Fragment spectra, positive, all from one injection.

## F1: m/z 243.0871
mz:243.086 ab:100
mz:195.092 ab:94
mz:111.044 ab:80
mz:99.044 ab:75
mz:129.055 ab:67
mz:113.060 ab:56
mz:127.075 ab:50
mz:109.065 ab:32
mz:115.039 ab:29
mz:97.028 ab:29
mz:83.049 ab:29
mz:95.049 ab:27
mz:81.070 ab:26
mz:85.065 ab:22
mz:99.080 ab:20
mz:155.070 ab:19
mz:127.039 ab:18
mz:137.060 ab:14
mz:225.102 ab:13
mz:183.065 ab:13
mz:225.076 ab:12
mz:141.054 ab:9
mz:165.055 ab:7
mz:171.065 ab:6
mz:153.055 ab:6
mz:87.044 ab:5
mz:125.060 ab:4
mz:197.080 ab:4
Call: Precursor loses H2O to 225.076, C2H4O2 to 183.065, C5H8O4 to 111.044, C6H10O4 to 97.028. Ion formula C11H15O6+; adduct and structure open. Observed at 6.4 min.

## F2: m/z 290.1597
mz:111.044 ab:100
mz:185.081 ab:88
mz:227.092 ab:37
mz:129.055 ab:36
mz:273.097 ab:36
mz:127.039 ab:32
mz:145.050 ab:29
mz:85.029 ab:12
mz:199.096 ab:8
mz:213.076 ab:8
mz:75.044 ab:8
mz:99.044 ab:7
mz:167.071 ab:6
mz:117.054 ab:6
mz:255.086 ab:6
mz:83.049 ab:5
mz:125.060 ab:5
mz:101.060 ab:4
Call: Ion C13H24NO6+, likely [M+NH4]+ of C13H20O6; structure open. Observed at 6.4 min.

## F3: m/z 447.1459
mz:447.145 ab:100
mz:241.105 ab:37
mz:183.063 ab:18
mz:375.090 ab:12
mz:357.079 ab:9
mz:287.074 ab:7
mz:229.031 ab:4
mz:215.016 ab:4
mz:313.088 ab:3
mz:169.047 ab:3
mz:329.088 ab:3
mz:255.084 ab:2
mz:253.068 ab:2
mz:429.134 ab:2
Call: Tentative formulas, best first: C17H28NaO12+ 0.19. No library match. Observed at 6.4 min.

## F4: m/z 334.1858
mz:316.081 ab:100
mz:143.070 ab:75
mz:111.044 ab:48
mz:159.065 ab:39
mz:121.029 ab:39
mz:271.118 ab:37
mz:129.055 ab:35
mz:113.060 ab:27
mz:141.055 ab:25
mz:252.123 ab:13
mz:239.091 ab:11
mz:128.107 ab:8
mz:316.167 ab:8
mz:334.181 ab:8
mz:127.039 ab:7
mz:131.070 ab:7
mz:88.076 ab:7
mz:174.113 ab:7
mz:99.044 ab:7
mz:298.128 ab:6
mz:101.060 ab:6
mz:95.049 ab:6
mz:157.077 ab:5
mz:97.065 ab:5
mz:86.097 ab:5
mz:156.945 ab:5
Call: Tentative composition C15H28NO7+. The call may need more than this one scan. Observed at 6.4 min.

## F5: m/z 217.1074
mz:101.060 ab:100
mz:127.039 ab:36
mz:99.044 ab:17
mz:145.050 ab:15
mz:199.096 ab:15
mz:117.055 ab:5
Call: Precursor loses H2O to 199.096. Tentative composition C10H17O5+. Observed at 6.4 min.

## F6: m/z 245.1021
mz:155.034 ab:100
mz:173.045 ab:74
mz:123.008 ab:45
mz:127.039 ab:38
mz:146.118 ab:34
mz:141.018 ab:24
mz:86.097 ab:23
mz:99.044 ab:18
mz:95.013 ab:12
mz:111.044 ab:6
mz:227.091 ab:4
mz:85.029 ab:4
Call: Precursor loses C6H10O4 to 99.044. Small ions: 99.044 C5H7O2+, 95.013 C5H3O2+, 86.097 C5H12N+. Commonly read as 86.097 (leucine or isoleucine immonium), though other structures fit. No confident formula. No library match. Observed at 6.5 min.

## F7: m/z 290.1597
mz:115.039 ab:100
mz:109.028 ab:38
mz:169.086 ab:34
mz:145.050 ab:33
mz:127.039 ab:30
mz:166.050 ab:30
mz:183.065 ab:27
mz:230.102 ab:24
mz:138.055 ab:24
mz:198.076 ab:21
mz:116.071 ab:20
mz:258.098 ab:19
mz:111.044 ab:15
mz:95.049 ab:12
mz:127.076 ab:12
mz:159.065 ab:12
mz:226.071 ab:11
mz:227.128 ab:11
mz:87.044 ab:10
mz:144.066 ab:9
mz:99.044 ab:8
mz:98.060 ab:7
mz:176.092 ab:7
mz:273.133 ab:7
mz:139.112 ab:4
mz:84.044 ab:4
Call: Tentative composition C13H24NO6+. A better scan would help confirm this. Observed at 6.5 min.

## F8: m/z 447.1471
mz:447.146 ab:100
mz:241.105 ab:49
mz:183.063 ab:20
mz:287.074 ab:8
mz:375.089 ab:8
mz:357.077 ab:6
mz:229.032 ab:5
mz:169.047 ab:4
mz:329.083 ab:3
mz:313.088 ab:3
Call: Tentative formulas, best first: C15H31N2O9S2+ 0.12. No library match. Observed at 6.5 min.

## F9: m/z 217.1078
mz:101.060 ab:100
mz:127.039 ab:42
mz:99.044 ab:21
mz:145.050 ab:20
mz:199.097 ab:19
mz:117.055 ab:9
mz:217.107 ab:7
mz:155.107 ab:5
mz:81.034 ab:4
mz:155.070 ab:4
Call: Precursor loses H2O to 199.097. Tentative composition C10H17O5+. Observed at 6.5 min.

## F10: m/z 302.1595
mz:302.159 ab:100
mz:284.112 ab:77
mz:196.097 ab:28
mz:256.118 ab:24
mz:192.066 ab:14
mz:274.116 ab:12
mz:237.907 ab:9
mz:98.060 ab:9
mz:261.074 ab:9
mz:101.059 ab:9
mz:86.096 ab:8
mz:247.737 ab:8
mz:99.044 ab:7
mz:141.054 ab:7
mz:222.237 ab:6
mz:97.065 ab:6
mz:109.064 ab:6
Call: Precursor loses C2H6O to 256.118. Tentative composition C14H24NO6+. Another ion of the same compound would help confirm this. Observed at 6.6 min.

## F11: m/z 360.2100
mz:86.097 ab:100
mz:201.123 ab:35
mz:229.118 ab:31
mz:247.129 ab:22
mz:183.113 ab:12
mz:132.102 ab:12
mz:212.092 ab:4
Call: Small ions: 132.102 C6H14NO2+, 86.097 C5H12N+. Commonly read as 86.097 (leucine or isoleucine immonium), though other structures fit. No confident formula. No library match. Observed at 6.6 min.

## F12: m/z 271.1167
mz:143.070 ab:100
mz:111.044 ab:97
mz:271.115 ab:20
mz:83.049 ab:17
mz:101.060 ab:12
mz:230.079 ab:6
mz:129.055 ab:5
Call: Tentative composition C13H19O6+. Observed at 6.6 min.

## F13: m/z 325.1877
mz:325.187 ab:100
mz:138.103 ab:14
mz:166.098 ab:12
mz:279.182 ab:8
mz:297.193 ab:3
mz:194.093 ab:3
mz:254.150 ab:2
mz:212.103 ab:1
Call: Precursor loses CO to 297.193, CH2O2 to 279.182. Ion C15H25N4O4+, likely [M+H]+ of C15H24N4O4; structure open. Class: Carboxylic acids and derivatives. Observed at 6.6 min.

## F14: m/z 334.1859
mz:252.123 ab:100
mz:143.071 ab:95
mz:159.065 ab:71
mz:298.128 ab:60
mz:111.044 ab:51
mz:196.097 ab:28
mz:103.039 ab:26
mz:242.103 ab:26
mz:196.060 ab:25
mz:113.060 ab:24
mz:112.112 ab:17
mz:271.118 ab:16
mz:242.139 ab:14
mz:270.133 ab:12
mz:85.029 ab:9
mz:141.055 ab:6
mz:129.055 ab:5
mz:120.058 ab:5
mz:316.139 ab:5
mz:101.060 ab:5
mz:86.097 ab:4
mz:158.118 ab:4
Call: Ion formula C15H28NO7+; adduct and structure open. A better scan would help confirm this. Observed at 6.6 min.

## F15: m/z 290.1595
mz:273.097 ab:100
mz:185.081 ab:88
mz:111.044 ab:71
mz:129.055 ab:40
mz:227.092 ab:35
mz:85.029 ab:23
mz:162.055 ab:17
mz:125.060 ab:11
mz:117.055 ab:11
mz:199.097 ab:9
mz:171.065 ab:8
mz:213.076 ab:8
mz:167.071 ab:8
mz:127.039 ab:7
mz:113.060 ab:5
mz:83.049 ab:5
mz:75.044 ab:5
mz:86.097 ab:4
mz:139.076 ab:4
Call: Ion C13H24NO6+, likely [M+NH4]+ of C13H20O6; structure open. Observed at 6.6 min.

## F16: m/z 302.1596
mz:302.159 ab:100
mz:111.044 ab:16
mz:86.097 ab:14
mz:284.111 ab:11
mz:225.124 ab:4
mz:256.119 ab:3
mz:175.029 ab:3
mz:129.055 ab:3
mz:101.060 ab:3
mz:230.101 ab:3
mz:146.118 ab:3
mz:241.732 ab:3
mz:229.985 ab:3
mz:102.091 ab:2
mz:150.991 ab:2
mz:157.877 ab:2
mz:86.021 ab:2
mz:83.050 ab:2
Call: Precursor loses C2H6O to 256.119. Small ions: 146.118 C7H16NO2+, 129.055 C6H9O3+, 111.044 C6H7O2+, 101.060 C5H9O2+, 86.097 C5H12N+, 83.050 C5H7O+. Commonly read as 86.097 (leucine or isoleucine immonium), though other structures fit. No confident formula. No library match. Observed at 6.6 min.

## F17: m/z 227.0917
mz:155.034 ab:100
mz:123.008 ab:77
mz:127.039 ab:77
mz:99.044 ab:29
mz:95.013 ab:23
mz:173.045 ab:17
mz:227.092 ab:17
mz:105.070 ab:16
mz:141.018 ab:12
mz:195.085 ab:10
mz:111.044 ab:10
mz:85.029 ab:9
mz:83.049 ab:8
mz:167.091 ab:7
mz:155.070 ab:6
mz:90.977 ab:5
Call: Ion C11H15O5+, likely [M+H]+ of C11H14O5; structure open. Observed at 6.7 min.

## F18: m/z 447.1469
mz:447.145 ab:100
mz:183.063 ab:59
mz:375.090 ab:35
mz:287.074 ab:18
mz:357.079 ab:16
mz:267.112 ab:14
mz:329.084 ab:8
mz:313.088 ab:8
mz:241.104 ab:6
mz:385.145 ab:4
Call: No confident formula. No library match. Observed at 6.7 min.

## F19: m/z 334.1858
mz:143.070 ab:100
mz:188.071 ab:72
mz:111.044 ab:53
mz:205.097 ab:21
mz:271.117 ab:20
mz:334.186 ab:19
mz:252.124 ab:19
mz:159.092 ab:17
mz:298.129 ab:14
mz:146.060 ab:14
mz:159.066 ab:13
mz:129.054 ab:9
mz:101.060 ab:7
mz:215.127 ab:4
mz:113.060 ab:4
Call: Small ions: 159.092 C10H11N2+, 111.044 C6H7O2+. Commonly read as 159.092 (tryptophan immonium), though other structures fit. No confident formula. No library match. Observed at 6.7 min.

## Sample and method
Sample origin: Serratia plymuthica
MS platform: Q-Exactive
Preparation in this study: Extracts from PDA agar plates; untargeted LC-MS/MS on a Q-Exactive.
Treatment: monoculture
Medium: PDA agar
Study: Fusarium - Serratia Interaction
Tags: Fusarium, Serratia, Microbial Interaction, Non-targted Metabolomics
